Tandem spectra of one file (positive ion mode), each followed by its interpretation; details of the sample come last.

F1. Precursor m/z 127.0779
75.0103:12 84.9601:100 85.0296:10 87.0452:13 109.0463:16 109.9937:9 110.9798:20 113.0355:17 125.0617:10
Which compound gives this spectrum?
No annotation. Observed at 3.8 min.

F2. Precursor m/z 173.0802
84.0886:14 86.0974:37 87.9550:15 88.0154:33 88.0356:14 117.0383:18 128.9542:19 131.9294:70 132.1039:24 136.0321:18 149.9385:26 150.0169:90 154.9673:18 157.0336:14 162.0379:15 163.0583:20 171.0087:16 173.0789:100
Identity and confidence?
Not annotated. Observed at 3.8 min.

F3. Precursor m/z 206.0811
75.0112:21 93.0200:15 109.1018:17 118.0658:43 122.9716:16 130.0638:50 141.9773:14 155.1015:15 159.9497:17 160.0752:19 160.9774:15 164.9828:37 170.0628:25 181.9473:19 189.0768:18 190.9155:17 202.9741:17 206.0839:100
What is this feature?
Composition C11H12NO3+; not identified further. Observed at 4.1 min.

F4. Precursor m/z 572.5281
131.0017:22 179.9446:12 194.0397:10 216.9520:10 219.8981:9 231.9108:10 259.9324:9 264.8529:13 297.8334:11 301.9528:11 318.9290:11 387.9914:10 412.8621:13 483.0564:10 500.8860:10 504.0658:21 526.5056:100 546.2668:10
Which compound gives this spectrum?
Reads as inorganic or metal-containing ion. Observed at 4.2 min.

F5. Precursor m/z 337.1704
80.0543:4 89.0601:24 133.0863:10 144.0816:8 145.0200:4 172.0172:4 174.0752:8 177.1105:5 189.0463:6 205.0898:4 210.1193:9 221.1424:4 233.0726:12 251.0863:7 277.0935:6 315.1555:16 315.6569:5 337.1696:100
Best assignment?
Not annotated. Observed at 4.5 min.

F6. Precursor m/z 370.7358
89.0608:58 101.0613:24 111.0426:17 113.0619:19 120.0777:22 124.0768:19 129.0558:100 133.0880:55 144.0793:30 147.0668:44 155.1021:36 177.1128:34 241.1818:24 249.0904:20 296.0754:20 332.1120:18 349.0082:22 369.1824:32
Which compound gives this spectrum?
Unknown. Observed at 4.7 min.

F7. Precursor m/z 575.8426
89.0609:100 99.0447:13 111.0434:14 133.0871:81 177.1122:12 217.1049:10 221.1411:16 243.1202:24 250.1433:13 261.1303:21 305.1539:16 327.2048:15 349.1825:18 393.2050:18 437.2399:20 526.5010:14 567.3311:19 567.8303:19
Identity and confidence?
Unassigned. Observed at 4.9 min.

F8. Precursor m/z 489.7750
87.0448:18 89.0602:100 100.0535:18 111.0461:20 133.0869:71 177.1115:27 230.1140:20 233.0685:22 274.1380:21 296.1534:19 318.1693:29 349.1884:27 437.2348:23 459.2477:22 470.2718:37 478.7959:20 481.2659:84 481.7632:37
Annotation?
Unknown. Observed at 4.9 min.

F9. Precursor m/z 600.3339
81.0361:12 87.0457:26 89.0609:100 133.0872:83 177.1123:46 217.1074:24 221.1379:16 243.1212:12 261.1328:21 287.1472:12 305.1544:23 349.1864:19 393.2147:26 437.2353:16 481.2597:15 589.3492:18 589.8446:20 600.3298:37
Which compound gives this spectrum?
No annotation. Observed at 4.9 min.

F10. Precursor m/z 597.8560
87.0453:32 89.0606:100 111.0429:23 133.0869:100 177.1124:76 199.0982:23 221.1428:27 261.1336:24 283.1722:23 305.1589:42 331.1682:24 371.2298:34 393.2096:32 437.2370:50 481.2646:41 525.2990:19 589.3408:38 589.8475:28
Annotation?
No annotation. Observed at 5.0 min.

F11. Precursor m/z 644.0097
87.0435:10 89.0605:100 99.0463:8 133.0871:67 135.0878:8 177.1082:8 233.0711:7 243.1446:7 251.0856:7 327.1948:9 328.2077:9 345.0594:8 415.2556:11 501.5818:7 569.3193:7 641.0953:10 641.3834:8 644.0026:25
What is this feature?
No annotation. Observed at 5.6 min.

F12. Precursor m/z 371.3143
97.9475:9 101.0653:12 111.0454:23[C6H7O2+] 127.0796:9 129.0560:100[C6H9O3+] 131.0017:15 147.0656:34[C6H11O4+] 193.0067:10 195.9627:9 241.9716:10 271.0493:11 277.0066:11 296.9686:9 313.1050:9 325.9052:9 329.9468:9 354.2154:10 369.1971:10
Identity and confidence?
Composition C22H43O4+; not identified further. A better scan would help confirm this. Observed at 6.1 min.

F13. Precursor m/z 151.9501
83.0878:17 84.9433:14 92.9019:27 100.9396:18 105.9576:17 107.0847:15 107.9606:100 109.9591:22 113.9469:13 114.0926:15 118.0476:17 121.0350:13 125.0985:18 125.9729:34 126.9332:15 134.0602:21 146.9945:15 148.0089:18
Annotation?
Losses from the precursor: CO2 to 107.9606. Observed at 6.2 min.

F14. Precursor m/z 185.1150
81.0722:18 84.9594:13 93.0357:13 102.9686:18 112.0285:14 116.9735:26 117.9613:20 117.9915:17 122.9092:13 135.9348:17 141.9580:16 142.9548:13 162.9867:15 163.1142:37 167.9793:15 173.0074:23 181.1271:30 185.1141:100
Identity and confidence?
Unassigned. Observed at 6.4 min.

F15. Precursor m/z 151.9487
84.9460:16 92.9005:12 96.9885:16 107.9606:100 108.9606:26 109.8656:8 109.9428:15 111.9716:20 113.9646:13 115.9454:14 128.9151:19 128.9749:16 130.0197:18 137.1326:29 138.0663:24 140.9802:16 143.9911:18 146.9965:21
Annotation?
Reads as inorganic or metal-containing ion. Observed at 6.7 min.

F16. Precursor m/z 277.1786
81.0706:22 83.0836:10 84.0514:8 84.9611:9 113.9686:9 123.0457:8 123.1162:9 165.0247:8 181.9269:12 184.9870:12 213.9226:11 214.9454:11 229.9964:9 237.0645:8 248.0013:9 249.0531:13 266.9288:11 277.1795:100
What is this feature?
Not annotated. Observed at 7.0 min.

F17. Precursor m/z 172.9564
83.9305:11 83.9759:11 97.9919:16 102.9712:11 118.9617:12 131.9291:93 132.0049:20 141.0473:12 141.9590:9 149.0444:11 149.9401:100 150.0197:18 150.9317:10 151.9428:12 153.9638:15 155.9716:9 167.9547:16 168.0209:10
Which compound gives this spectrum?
Reads as inorganic or metal-containing ion. Observed at 7.1 min.

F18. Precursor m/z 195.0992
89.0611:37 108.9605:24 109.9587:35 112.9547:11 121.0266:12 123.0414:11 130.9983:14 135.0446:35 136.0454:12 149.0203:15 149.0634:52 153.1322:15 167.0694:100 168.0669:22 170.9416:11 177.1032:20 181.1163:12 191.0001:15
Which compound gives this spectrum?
Losses from the precursor: C2H4 to 167.0694. Observed at 7.3 min.

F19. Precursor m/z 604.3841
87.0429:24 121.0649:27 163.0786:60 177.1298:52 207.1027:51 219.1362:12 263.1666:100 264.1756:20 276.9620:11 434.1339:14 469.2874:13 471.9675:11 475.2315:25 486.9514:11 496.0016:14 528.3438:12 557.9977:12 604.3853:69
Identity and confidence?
[M+NH4]+ of C34H50O8; best candidate, uncertain: Cc1cc(CCC(=O)OCCOCCOCCOC(=O)CCc2cc(C)c(O)c(C(C)(C)C)c2)cc(C(C)(C)C)c1O. Observed at 7.4 min.

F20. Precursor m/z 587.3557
87.0463:37 121.0657:12[C8H9O+] 177.1276:100[C12H17O+] 207.1015:20 208.1109:7 217.1213:24 219.1348:7 263.1668:78[C16H23O3+] 278.1149:7 305.0518:7 341.0604:8 407.9036:8 440.4794:8 461.3759:8 471.1313:8 505.0978:7 547.0774:8 585.3495:7
Identity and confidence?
Tentatively Cc1cc(CCC(=O)OCCOCCOCCOC(=O)CCc2cc(C)c(O)c(C(C)(C)C)c2)cc(C(C)(C)C)c1O or a related isomer (C34H50O8, [M+H]+). Likely class: Benzene and substituted derivatives. Observed at 7.4 min.
Ranked candidates for C34H50O8 [M+H]+: Cc1cc(CCC(=O)OCCOCCOCCOC(=O)CCc2cc(C)c(O)c(C(C)(C)C)c2)cc(C(C)(C)C)c1O: 0.42 | none of these: 0.58

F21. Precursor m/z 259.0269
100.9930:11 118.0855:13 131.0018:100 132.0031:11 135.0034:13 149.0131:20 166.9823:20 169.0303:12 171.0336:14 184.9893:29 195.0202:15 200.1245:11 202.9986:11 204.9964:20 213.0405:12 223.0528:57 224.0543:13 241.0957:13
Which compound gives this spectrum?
Losses from the precursor: HCl to 223.0528, 3 H2O to 204.9964. Observed at 7.7 min.

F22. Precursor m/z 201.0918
122.9622:8 128.9529:7 131.0047:9 138.9702:6 145.0979:15 155.9741:24 157.9820:8 159.1160:8 159.9462:14 160.9625:6 165.0945:6 167.1392:6 171.0675:7 173.0968:100[C12H13O+] 176.9723:12 177.9756:9 188.8265:6 201.0943:25[C13H13O2+ (precursor)]
Identity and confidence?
Composition C13H13O2+; not identified further. A better scan would help confirm this. Observed at 7.8 min.
Ranked candidates: 2-(1-oxo-3,4-dihydro-2H-naphthalen-2-yl)propanoic acid, CC(C(=O)O)C1CCc2ccccc2C1=O as [M+H-H2O]+: 0.06 | 6,7,8,9-tetrahydrodibenzofuran-2-carbaldehyde, O=Cc1ccc2oc3c(c2c1)CCCC3 as [M+H]+: 0.04 | none of these: 0.90

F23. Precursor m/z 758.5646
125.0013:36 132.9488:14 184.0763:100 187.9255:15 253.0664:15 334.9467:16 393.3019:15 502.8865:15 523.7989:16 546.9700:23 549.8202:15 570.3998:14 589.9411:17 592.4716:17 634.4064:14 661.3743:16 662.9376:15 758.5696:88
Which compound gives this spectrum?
Composition C42H81NO8P+; not identified further. A better scan would help confirm this. Some main peaks are unassigned, so the spectrum may be mixed. Observed at 7.9 min.

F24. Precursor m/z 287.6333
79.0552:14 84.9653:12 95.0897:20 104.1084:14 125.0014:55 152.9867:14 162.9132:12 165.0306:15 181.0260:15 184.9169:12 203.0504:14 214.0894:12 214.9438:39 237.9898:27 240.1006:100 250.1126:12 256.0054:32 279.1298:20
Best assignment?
Not annotated. Observed at 8.0 min.

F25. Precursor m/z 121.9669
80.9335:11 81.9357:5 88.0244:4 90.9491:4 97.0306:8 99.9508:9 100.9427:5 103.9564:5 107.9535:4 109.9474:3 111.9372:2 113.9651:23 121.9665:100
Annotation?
Reads as inorganic or metal-containing ion. Observed at 8.2 min.

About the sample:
Organism: Mus musculus
Instrument: maXis 4G
Sample metadata: setting: specific-pathogen-free; extract: methanol; dose: 10x dilution; material: peripheral blood plasma
Title: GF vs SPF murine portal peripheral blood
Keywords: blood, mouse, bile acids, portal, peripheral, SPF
